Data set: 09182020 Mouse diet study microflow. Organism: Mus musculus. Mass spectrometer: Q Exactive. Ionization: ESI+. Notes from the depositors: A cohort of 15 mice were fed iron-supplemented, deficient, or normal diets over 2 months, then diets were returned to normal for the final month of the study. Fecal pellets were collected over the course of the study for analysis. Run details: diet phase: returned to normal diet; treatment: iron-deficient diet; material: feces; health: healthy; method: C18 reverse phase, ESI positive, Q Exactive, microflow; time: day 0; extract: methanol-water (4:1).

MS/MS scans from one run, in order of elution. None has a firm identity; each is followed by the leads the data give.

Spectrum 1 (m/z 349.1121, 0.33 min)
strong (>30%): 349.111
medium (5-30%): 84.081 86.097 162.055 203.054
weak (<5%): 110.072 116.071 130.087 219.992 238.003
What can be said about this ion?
By mass alone: 130.087 C6H12NO2+, 116.071 C5H10NO2+, 110.072 C5H8N3+, 86.097 C5H12N+, 84.081 C5H10N+.

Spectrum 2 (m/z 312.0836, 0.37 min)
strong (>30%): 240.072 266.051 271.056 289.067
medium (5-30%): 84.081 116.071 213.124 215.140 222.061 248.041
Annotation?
By mass alone: 116.071 C5H10NO2+, 84.081 C5H10N+.

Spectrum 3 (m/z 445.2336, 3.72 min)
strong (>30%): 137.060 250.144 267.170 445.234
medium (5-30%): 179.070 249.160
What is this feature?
[M+H]+ of C24H32N2O6; best candidate, uncertain: JBIR-94, COc1cc(CCC(=O)NCCCCNC(=O)CCc2ccc(O)c(OC)c2)ccc1O. Class: Phenols. Confidence 0.67.
Structure candidates for C24H32N2O6 [M+H]+, most likely first: JBIR-94, COc1cc(CCC(=O)NCCCCNC(=O)CCc2ccc(O)c(OC)c2)ccc1O: 67% | other: 33%
Annotated peaks: 137.060 C8H9O2+ | 179.070 C10H11O3+ | 249.160 C14H21N2O2+ | 250.144 C14H20NO3+ | 267.170 C14H23N2O3+ | 445.234 C24H33N2O6+ (precursor)

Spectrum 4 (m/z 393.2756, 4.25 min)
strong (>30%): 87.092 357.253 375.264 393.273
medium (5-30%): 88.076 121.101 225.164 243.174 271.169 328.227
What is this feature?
Tentative formulas, best first: C22H37N2O4+ (87% of fragment height). Top candidate: [M+H]+ of C22H36N2O4. If C22H37N2O4+: main product ions: 375.264 C22H35N2O3+, 357.253 C22H33N2O2+, 328.227 C21H30NO2+, 243.174 C17H23O+, 88.076 C4H10NO+, 87.092 C4H11N2+.

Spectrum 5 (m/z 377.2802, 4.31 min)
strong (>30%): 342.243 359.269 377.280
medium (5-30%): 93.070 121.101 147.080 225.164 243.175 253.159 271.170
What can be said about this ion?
Likely formula C22H36N2O3 ([M+H]+, ion C22H37N2O3+). Confidence 0.75.
Annotated peaks: 93.070 C7H9+ | 147.080 C10H11O+ | 243.175 C17H23O+ | 342.243 C22H32NO2+ (H2O + NH3 lost) | 359.269 C22H35N2O2+ (H2O lost) | 377.280 C22H37N2O3+ (precursor)

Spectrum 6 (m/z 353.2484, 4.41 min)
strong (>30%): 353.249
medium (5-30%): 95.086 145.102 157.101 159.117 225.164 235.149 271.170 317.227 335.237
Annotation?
Tentative composition C24H33O2+. Possibly formed in the source. Confidence 0.80.
Annotated peaks: 95.086 C7H11+ | 145.102 C11H13+ | 157.101 C12H13+ | 159.117 C12H15+ | 225.164 C17H21+ | 235.149 C18H19+ | 271.170 C18H23O2+ (C6H10 lost) | 317.227 C24H29+ (2 H2O lost) | 335.237 C24H31O+ (H2O lost) | 353.249 C24H33O2+ (precursor)

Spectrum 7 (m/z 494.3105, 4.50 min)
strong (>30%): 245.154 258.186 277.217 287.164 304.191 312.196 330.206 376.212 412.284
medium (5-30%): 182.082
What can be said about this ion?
Likely formula C27H43NO7 ([M+H]+, ion C27H44NO7+). Confidence 0.88.
Annotated peaks: 182.082 C9H12NO3+ | 245.154 C16H21O2+ | 258.186 C17H24NO+ | 277.217 C18H29O2+ | 287.164 C18H23O3+ | 304.191 C18H26NO3+ | 330.206 C20H28NO3+ | 376.212 C21H30NO5+ | 412.284 C23H40O6+•

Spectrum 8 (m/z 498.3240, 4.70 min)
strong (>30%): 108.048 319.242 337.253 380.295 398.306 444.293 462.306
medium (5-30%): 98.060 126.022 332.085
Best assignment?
[M+H]+ of C27H47NO5S; best candidate, uncertain: CC(CCC(=O)NCCS(C)=O)C1CCC2C3C(O)CC4CC(O)CCC4(C)C3CC(O)C12C. Confidence 0.56.
Structure candidates for C27H47NO5S [M+H]+, most likely first: CC(CCC(=O)NCCS(C)=O)C1CCC2C3C(O)CC4CC(O)CCC4(C)C3CC(O)C12C: 56% | other: 44%
Annotated peaks: 98.060 C5H8NO+ | 108.048 C3H10NOS+ | 126.022 C2H8NO3S+ | 319.242 C24H31+ | 337.253 C24H33O+ | 380.295 C26H38NO+ | 398.306 C26H40NO2+ | 444.293 C27H42NO2S+ (3 H2O lost) | 462.306 C27H44NO3S+ (2 H2O lost)

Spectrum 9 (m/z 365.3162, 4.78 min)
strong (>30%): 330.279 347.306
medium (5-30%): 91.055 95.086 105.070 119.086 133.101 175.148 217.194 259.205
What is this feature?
Tentatively the lipid FA 18:3;O amide of putrescine (C22H40N2O2, [M+H]+). Confidence 0.69.
Annotated peaks: 91.055 C7H7+ | 95.086 C7H11+ | 105.070 C8H9+ | 119.086 C9H11+ | 133.101 C10H13+ | 175.148 C13H19+ | 330.279 C22H36NO+ (H2O + NH3 lost) | 347.306 C22H39N2O+ (H2O lost)

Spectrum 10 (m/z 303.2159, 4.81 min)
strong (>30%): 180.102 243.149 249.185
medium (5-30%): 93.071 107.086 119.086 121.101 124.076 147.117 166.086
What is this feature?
Tentative composition C16H31O5+. Confidence 0.50.
Annotated peaks: 93.071 C7H9+ | 107.086 C8H11+ | 119.086 C9H11+ | 147.117 C11H15+ | 249.185 C16H25O2+ (3 H2O lost)

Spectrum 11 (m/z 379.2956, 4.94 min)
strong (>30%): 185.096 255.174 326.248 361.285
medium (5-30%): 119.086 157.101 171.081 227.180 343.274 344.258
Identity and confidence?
Likely formula C22H38N2O3 ([M+H]+, ion C22H39N2O3+). Confidence 0.85.
Annotated peaks: 119.086 C9H11+ | 157.101 C12H13+ | 171.081 C12H11O+ | 185.096 C13H13O+ | 326.248 C22H32NO+ (2 H2O + NH3 lost) | 343.274 C22H35N2O+ (2 H2O lost) | 344.258 C22H34NO2+ (H2O + NH3 lost) | 361.285 C22H37N2O2+ (H2O lost)

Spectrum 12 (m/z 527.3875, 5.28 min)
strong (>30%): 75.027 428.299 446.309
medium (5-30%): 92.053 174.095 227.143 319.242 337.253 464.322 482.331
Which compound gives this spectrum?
Likely formula C29H51NO4S ([M+NH4]+, ion C29H55N2O4S+). Confidence 0.73.
Annotated peaks: 75.027 C3H7S+ | 92.053 C3H10NS+ | 174.095 C8H16NOS+ | 227.143 C16H19O+ | 319.242 C16H35N2O2S+ | 337.253 C16H37N2O3S+ | 428.299 C27H42NOS+ (C2H13NO3 lost) | 446.309 C27H44NO2S+ (C2H11NO2 lost) | 464.322 C27H46NO3S+ (C2H9NO lost) | 482.331 C27H48NO4S+ (C2H7N lost)

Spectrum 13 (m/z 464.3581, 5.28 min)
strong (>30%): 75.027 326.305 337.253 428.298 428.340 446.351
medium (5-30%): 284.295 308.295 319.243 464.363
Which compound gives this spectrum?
The ion is C24H50NO7+. A better scan would help confirm this.

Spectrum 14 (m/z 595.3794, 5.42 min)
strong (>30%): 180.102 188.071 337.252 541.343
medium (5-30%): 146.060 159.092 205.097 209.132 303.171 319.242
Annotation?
By mass alone: 159.092 C10H11N2+.

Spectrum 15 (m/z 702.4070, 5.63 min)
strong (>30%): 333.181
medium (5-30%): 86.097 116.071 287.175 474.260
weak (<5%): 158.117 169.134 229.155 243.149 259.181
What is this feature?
Likely formula C36H55N5O9 ([M+H]+, ion C36H56N5O9+). Class: Carboxylic acids and derivatives. Confidence 0.74.
Annotated peaks: 86.097 C5H12N+ | 116.071 C5H10NO2+ | 158.117 C8H16NO2+ | 229.155 C11H21N2O3+ | 287.175 C17H23N2O2+ | 333.181 C18H25N2O4+ | 474.260 C25H36N3O6+
